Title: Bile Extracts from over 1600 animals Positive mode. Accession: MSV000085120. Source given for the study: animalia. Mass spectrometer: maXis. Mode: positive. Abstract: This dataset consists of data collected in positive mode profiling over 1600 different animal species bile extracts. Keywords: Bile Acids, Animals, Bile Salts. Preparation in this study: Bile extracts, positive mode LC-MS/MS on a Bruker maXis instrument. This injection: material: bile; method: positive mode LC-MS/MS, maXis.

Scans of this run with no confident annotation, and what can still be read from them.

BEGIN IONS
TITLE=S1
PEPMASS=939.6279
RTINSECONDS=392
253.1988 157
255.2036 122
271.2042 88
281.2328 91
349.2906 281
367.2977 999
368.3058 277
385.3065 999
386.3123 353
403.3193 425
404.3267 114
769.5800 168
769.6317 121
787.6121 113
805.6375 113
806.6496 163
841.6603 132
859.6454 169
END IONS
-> Best ion formula, uncertain: C54H92KO10+. Another ion of the same compound would help confirm this.

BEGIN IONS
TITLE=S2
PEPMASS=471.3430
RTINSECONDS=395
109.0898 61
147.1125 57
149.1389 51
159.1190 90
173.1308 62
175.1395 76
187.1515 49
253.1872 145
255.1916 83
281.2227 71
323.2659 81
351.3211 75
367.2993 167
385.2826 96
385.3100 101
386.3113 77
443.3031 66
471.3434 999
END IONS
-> Best ion formula, uncertain: C30H47O4+. This scan alone may not settle the call.

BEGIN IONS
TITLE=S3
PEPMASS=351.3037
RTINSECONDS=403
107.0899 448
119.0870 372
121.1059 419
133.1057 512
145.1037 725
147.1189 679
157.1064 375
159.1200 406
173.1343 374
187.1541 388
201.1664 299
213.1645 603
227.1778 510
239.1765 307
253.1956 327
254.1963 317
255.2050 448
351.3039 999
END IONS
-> Best ion formula, uncertain: C26H39+. This scan alone may not settle the call. Some main peaks are unassigned, so the spectrum may be mixed.

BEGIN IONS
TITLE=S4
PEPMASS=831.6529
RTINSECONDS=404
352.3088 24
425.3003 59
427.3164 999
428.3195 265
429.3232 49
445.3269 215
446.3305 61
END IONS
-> Best ion formula, uncertain: C52H88NaO6+.
Ranked candidates for C26H44O3 [2M+Na]+: CC(CCCC(C)(C)O)C1CCC2C(=CC=C3CC(O)CC(O)C3)CCCC21C (0.30) | CC(O)CCCC(C)C1CCC2C(=CC=C3CC(O)C(C)C(O)C3)CCCC21C (0.10) | C=C(C)CCC(C)C1CCC2C3C(O)CC4CC(O)CCC4(C)C3CC(O)C12C (0.08) | CC(CCCC(C)(C)O)C1CCC2(CCCC(=CC=C3CC(O)CC(O)C3)C2)C1 (0.08) | CC(CCC(C)(C)O)C1CCC2C3CC=C4CC(O)CCC4(C)C3C(O)CC12C (0.04) | none of these (0.40)

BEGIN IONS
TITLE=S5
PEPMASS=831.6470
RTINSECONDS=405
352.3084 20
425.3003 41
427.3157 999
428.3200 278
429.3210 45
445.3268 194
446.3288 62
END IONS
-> Best ion formula, uncertain: C52H88NaO6+.

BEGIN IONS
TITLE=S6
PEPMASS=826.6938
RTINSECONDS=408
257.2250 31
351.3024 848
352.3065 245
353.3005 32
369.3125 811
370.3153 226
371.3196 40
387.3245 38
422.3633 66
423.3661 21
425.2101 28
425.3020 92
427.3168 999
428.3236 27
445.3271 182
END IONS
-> Best ion formula, uncertain: C52H92NO6+. Another ion of the same compound would help confirm this.

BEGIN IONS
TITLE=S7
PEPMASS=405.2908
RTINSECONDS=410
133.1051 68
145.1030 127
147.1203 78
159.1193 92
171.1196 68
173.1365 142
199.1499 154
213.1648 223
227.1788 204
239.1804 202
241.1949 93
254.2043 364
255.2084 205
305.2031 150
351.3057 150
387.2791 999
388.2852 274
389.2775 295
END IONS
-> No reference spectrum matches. Tentative formulas, best first: C24H41N2OS+, score 0.09. Precursor loses H2O to 387.2791.

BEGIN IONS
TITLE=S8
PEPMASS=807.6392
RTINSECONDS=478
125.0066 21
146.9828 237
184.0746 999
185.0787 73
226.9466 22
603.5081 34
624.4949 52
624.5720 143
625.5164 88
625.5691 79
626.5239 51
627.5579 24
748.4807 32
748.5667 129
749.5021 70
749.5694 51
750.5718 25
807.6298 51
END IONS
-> Best ion formula, uncertain: C45H89N2NaO6P+.

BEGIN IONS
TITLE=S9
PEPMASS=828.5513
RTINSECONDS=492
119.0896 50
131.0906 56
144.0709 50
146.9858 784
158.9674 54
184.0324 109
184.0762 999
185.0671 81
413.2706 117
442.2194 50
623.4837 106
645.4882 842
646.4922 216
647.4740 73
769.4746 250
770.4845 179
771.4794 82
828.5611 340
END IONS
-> Best ion formula, uncertain: C46H80NNaO8P+.

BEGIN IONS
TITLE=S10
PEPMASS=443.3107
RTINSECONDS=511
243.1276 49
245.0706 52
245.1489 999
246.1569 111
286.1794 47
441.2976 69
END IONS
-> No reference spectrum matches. Tentative formulas, best first: C23H43N2O6+, score 0.19.

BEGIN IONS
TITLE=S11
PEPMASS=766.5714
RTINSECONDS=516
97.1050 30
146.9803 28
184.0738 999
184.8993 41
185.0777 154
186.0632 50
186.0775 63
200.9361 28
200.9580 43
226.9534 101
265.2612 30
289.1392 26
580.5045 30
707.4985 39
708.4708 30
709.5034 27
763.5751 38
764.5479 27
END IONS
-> The ion is C44H81NO7P+. This scan alone may not settle the call.

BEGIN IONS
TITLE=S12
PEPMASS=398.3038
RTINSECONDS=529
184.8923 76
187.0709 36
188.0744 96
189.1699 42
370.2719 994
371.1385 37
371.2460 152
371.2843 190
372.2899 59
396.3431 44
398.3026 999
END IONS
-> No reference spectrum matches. Tentative formulas, best first: C26H40NO2+, score 0.56. The first would be C26H39NO2 as [M+H]+. Precursor loses C2H4 to 370.2719.

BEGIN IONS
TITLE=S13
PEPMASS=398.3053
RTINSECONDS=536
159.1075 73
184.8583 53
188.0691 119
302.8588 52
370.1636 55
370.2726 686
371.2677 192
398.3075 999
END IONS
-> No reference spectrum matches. Tentative formulas, best first: C26H40NO2+, score 0.40. Precursor loses C2H4 to 370.2726.

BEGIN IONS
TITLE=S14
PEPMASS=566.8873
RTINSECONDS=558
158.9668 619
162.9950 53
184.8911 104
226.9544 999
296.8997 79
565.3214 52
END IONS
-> Probably not a sample metabolite as such: salt cluster ion, C8H8O16Na9+.

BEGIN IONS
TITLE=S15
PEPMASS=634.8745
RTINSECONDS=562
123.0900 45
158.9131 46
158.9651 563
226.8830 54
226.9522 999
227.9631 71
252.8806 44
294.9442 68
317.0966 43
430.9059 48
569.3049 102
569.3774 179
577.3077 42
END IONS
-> Reads as inorganic or metal-containing ion. This scan alone may not settle the call.
